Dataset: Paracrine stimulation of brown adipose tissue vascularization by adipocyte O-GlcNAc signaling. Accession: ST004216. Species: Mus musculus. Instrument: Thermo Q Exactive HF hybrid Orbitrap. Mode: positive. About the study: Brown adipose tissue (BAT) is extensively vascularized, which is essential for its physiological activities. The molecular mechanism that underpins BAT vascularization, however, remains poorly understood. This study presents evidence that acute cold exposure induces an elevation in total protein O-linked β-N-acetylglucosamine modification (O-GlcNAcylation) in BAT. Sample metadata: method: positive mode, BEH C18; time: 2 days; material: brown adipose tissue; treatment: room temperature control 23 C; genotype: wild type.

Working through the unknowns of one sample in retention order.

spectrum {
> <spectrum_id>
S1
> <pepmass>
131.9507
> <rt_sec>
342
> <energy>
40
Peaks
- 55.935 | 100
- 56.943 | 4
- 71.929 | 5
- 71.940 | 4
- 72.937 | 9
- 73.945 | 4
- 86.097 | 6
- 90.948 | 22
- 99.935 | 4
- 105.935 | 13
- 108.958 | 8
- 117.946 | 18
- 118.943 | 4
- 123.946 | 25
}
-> Reads as inorganic or metal-containing ion. The spectrum may be mixed.

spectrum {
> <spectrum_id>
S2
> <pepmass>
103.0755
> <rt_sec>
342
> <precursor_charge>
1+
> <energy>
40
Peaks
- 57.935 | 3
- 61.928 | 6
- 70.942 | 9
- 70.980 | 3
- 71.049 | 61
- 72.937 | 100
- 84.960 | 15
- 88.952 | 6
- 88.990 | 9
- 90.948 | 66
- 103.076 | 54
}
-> Likely formula C5H10O2 ([M+H]+, ion C5H11O2+). Some main peaks are unassigned, so the spectrum may be mixed.

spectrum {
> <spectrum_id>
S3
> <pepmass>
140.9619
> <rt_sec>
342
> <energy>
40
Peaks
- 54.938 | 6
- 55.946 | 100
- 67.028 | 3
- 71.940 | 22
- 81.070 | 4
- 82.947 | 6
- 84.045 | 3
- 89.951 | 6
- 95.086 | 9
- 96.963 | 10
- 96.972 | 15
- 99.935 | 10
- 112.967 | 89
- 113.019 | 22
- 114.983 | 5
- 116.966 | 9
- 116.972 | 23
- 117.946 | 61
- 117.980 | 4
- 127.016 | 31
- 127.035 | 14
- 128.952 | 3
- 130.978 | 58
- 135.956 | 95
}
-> Reads as inorganic or metal-containing ion.

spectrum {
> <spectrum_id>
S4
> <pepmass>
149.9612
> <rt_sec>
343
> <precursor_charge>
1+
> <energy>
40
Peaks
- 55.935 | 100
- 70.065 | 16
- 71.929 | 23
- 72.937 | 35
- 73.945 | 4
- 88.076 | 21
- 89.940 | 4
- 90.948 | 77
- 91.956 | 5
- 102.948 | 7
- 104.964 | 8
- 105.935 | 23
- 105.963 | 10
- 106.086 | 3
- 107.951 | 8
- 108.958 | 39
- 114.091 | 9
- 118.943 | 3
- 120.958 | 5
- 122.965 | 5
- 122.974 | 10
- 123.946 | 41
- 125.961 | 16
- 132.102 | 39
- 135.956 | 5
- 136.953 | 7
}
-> Reads as inorganic or metal-containing ion. The spectrum may be mixed.

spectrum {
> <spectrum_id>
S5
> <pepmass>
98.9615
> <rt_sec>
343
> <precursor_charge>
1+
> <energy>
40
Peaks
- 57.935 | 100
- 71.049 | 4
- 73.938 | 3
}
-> Reads as inorganic or metal-containing ion.

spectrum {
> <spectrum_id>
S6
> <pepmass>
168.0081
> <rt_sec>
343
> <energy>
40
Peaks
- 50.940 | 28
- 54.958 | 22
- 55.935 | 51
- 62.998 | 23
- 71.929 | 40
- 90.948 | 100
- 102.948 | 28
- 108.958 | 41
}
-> Reads as inorganic or metal-containing ion.

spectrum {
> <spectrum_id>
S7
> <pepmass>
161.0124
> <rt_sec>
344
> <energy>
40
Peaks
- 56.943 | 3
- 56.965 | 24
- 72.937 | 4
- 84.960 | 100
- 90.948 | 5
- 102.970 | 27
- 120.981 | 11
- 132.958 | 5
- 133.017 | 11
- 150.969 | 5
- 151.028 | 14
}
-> Reads as calcium adduct ion (CaC4H9O4+).

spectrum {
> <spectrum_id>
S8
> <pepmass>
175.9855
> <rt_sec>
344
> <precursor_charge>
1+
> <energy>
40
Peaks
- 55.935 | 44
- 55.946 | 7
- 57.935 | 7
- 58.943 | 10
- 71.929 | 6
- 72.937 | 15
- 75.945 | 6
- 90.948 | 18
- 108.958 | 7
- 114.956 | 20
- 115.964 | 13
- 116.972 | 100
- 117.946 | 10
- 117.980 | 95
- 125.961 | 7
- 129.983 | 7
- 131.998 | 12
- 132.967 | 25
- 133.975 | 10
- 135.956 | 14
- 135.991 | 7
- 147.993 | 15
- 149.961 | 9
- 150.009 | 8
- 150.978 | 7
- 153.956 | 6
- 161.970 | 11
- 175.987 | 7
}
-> Reads as inorganic or metal-containing ion.

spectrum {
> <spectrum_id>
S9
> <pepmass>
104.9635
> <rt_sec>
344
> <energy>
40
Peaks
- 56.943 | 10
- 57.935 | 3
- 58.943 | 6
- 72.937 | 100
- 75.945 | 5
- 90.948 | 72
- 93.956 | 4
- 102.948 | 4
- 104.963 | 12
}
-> Reads as inorganic or metal-containing ion.

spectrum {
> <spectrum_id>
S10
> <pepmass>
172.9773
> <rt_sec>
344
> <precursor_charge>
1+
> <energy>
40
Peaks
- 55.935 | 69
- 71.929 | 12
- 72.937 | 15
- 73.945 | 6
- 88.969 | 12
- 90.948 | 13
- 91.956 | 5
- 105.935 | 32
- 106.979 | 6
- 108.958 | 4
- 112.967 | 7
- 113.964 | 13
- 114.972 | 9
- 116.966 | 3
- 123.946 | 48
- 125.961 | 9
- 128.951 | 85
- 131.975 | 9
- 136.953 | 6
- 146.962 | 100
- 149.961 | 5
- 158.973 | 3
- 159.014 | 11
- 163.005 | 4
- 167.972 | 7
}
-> Reads as inorganic or metal-containing ion.

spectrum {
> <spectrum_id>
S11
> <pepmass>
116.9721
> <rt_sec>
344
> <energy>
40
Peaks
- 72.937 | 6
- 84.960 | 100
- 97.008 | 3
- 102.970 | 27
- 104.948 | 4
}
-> Reads as inorganic or metal-containing ion. The spectrum may be mixed.

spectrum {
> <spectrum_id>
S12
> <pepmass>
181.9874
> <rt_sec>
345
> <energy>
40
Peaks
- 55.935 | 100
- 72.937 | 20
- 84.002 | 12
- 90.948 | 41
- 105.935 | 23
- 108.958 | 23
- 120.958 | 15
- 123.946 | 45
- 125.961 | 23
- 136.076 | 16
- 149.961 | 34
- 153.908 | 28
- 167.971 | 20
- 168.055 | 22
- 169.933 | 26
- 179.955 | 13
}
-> Reads as inorganic or metal-containing ion.

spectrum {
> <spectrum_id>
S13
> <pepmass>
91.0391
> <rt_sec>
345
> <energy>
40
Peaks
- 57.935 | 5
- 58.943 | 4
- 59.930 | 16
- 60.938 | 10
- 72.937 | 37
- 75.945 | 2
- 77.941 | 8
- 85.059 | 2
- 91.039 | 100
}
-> Likely formula C3H6O3 ([M+H]+, ion C3H7O3+).

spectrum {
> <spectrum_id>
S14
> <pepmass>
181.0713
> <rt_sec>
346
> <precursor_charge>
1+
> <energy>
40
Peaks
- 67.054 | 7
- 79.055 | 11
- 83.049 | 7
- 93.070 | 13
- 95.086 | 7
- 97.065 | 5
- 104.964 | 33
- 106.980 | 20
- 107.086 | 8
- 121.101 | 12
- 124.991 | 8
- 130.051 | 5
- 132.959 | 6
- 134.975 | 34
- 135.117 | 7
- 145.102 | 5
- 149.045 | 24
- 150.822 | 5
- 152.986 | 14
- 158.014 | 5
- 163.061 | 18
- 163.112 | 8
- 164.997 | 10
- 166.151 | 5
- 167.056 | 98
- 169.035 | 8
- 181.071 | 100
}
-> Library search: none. No confident formula. Neutral losses: H2O to 163.061, CH4O to 149.045.

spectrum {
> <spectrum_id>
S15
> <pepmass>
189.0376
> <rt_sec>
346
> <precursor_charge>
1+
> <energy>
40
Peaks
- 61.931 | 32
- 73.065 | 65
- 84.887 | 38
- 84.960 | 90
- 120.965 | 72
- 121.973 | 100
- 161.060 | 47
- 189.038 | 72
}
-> Reads as inorganic or metal-containing ion.

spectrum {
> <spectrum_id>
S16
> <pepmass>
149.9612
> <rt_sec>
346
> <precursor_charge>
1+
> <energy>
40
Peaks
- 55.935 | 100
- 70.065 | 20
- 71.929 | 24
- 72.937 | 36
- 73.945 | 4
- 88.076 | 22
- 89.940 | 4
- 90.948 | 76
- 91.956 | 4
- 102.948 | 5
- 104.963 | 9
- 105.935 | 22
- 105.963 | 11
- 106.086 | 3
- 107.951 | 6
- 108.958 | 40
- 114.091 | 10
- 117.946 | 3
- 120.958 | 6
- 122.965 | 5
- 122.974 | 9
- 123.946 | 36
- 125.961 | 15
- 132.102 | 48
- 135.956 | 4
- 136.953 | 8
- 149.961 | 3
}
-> Reads as inorganic or metal-containing ion. The spectrum may be mixed.

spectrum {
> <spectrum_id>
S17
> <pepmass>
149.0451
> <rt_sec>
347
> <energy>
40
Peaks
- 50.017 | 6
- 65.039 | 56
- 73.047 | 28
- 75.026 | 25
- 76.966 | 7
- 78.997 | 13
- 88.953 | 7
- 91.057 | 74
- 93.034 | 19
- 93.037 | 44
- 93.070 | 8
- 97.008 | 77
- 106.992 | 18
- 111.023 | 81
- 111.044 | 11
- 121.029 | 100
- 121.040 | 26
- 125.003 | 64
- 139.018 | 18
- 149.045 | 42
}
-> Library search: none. No confident formula. The spectrum may be mixed.

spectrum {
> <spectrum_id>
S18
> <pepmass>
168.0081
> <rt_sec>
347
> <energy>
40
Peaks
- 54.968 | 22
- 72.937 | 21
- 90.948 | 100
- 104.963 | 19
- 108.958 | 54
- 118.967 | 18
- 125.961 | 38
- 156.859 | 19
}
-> Reads as inorganic or metal-containing ion.

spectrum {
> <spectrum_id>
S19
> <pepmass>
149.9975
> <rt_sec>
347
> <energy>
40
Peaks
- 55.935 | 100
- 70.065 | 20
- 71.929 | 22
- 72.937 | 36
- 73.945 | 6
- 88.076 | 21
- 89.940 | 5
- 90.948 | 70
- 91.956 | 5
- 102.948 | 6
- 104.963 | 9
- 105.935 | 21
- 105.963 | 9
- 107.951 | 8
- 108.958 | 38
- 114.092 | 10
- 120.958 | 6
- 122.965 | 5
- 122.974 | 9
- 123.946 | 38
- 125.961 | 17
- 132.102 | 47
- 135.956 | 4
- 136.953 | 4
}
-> Reads as inorganic or metal-containing ion. The spectrum may be mixed.
